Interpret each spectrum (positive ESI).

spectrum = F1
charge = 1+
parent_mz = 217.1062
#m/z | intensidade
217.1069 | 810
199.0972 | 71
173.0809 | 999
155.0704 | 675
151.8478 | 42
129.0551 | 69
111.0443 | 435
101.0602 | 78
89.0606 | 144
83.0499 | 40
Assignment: Tentatively Lactone G (AA-DEG), O=C1CCCCC(=O)OCCOCCO1 (C10H16O5, [M+H]+). tR 19.8 min.
Structure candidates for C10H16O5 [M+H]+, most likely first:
- Lactone G (AA-DEG), O=C1CCCCC(=O)OCCOCCO1, p=0.61
- not listed, p=0.39

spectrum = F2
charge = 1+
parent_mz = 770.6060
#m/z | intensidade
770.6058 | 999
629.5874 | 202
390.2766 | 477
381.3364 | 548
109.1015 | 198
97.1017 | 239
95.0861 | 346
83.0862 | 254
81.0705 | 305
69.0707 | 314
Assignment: Tentative composition C42H86NNaO7P+. This ion alone may not settle the call. tR 19.9 min.

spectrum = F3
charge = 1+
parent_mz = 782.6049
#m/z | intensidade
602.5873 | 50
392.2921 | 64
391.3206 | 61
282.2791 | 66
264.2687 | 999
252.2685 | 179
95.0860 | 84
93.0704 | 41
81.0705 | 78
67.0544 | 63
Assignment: Tentative composition C45H85NO7P+. Class: Glycerophospholipids. tR 19.9 min.

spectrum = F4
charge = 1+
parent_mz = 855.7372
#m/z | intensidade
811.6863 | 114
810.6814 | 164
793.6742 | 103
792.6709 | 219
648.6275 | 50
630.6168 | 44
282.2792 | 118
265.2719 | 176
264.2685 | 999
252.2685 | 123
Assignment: Losses from the precursor: C2H7N to 810.6814. C50H99N2O8+; most likely C50H95NO8 as [M+NH4]+. No structure assigned. tR 19.9 min.

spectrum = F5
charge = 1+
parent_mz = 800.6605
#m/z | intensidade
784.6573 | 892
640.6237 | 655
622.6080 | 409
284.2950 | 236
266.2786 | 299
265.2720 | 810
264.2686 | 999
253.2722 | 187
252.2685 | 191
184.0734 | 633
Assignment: Unassigned. tR 19.9 min.

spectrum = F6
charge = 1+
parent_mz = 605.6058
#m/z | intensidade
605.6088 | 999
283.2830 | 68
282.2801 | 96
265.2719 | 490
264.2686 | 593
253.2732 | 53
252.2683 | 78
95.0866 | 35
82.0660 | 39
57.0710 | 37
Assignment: Tentative composition C40H78NO2+. The selected precursor is its M+1 isotope peak. tR 19.9 min.

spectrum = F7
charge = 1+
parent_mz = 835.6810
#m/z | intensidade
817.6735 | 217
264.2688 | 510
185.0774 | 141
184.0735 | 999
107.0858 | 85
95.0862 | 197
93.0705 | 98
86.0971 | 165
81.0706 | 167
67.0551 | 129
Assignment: Losses from the precursor: H2O to 817.6735. Fragments with one fitting formula: 95.0862 C7H11+, 86.0971 C5H12N+, 81.0706 C6H9+. tR 19.9 min.

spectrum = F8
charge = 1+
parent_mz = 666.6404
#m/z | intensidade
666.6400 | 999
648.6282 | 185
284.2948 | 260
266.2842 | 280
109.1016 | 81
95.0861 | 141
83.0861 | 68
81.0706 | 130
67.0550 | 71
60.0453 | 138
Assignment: Tentatively the lipid Cer 42:1;O3 (C42H83NO4, [M+H]+). tR 19.9 min.

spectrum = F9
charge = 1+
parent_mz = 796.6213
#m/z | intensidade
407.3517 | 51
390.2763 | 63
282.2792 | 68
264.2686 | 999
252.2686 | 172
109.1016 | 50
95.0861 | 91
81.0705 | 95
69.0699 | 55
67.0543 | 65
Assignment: Tentative composition C46H87NO7P+. tR 20.0 min.

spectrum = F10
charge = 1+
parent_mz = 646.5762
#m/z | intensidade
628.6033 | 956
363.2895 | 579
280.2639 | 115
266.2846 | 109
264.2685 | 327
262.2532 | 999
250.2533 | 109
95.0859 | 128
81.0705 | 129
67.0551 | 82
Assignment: Tentatively the lipid Cer 41:4;O3 (C41H75NO4, [M+H]+). tR 20.0 min.

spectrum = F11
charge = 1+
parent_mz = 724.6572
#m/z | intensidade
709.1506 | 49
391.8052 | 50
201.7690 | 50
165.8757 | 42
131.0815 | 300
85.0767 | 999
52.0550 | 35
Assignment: Fragments with one fitting formula: 131.0815 C5H11N2O2+, 85.0767 C4H9N2+. tR 20.0 min.

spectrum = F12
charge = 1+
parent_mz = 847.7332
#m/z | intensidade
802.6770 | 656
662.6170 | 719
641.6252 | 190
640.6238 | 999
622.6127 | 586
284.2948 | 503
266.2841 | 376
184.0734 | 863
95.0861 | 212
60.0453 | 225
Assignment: Losses from the precursor: C2H7N to 802.6770. Fragments with one fitting formula: 95.0861 C7H11+, 60.0453 C2H6NO+. tR 20.0 min.

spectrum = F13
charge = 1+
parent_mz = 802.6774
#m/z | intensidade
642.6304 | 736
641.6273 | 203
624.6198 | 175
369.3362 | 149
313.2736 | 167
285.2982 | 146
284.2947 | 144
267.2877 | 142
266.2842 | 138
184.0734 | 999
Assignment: Unknown. tR 20.0 min.

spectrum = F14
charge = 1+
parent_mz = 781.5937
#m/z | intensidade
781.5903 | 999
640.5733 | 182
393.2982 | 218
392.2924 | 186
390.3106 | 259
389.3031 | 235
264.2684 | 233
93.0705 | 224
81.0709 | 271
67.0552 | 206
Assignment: Fragments with one fitting formula: 93.0705 C7H9+, 81.0709 C6H9+, 67.0552 C5H7+. tR 20.0 min.

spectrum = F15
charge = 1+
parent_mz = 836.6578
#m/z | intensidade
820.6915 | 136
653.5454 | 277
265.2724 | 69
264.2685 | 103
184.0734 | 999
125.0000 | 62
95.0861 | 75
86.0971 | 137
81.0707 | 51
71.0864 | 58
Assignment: Fragments with one fitting formula: 95.0861 C7H11+, 86.0971 C5H12N+, 71.0864 C5H11+. tR 20.0 min.

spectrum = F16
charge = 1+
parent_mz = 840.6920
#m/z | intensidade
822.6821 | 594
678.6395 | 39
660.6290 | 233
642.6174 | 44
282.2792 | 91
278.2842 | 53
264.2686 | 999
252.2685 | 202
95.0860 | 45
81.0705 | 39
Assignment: Tentatively the lipid HexCer 43:2;O3 (C49H93NO9, [M+H]+). tR 20.0 min.

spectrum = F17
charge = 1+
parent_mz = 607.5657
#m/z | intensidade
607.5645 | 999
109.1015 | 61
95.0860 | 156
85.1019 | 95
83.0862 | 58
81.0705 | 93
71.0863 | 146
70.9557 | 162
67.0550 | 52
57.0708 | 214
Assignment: Fragments with one fitting formula: 95.0860 C7H11+, 85.1019 C6H13+, 71.0863 C5H11+. tR 20.0 min.

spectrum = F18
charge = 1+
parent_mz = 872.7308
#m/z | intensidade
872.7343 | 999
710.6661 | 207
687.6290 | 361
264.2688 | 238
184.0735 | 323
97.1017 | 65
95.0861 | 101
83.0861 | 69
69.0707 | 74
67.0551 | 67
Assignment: Fragments with one fitting formula: 95.0861 C7H11+, 83.0861 C6H11+, 69.0707 C5H9+. tR 20.0 min.

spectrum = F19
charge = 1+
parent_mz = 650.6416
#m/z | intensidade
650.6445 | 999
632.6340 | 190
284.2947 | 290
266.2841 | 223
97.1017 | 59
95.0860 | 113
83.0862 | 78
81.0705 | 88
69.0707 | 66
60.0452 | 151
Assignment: Losses from the precursor: H2O to 632.6340. Ion formula C42H84NO3+; adduct and structure open. Class: Sphingolipids. tR 20.1 min.

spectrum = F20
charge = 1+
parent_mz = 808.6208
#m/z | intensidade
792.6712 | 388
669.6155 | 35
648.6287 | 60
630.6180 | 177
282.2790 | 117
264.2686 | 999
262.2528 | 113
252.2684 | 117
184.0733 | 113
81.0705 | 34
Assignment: Ion formula C47H87NO7P+; adduct and structure open. Class: Glycerophospholipids. This scan alone may not settle the call. tR 20.1 min.

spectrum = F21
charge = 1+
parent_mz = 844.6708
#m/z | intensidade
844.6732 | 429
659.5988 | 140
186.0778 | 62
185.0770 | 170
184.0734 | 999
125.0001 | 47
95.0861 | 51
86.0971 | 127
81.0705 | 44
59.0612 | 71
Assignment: Fragments with one fitting formula: 95.0861 C7H11+, 86.0971 C5H12N+, 59.0612 C2H7N2+. tR 20.1 min.

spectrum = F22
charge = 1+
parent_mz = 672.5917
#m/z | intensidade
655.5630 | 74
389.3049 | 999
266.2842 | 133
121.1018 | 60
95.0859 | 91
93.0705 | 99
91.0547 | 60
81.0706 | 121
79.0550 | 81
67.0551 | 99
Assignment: Ion formula C43H78NO4+; adduct and structure open. tR 20.1 min.

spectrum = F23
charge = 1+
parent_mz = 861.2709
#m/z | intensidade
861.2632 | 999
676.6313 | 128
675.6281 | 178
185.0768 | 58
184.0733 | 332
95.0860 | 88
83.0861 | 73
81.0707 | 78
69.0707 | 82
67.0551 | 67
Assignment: Fragments with one fitting formula: 95.0860 C7H11+, 81.0707 C6H9+, 69.0707 C5H9+. tR 20.1 min.

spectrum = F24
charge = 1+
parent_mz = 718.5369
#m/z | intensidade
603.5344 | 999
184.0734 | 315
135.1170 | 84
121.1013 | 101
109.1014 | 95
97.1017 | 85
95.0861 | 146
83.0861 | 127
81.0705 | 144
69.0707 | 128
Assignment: Ion formula C39H77NO8P+; adduct and structure open. tR 20.2 min.

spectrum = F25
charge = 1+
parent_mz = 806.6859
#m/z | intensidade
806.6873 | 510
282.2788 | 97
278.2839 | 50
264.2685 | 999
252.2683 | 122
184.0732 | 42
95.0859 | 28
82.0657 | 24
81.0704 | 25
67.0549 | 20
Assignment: Ion formula C49H92NO7+; adduct and structure open. tR 20.2 min.

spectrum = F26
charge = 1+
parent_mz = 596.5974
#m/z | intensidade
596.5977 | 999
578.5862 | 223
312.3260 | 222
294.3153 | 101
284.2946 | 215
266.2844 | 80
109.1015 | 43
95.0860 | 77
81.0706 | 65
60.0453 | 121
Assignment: Ion formula C38H78NO3+; adduct and structure open. tR 20.2 min.

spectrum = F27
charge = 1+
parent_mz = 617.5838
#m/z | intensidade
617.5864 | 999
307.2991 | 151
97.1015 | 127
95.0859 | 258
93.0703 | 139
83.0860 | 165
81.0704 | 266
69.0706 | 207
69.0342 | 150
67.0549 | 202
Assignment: Fragments with one fitting formula: 95.0859 C7H11+, 81.0704 C6H9+, 69.0706 C5H9+. Tentative formulas, best first: C41H77O3+ 0.78; C36H77N2O5+ 0.11. If right, neutral C41H76O3, [M+H]+. tR 20.2 min.

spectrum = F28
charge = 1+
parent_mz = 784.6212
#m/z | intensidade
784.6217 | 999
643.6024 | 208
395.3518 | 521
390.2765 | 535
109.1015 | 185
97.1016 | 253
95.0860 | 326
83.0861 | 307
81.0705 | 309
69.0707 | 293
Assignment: C45H87NO7P+; most likely C45H86NO7P as [M+H]+. No structure assigned. Class: Glycerophospholipids. tR 20.2 min.

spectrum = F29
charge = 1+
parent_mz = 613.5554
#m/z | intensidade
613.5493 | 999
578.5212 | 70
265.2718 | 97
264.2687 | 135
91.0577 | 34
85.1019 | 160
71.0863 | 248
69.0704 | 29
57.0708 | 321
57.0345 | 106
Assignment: Fragments with one fitting formula: 85.1019 C6H13+, 71.0863 C5H11+, 57.0708 C4H9+. Tentative formulas, best first: C41H73O3+ 0.68. If right, neutral C41H72O3, [M+H]+. tR 20.2 min.

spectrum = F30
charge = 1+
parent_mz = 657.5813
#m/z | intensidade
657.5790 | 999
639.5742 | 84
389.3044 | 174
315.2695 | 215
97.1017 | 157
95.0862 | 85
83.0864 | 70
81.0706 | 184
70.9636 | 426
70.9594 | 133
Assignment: Losses from the precursor: H2O to 639.5742. Fragments with one fitting formula: 97.1017 C7H13+, 95.0862 C7H11+, 81.0706 C6H9+. tR 20.2 min.

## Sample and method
Organism or sample type: Mus musculus
Acquired on: Q Exactive
Sample metadata: method: reverse phase LC, Q Exactive, positive mode; extract: chloroform lipid extract, 3x diluted; material: whole brain; genotype: wild type
Project: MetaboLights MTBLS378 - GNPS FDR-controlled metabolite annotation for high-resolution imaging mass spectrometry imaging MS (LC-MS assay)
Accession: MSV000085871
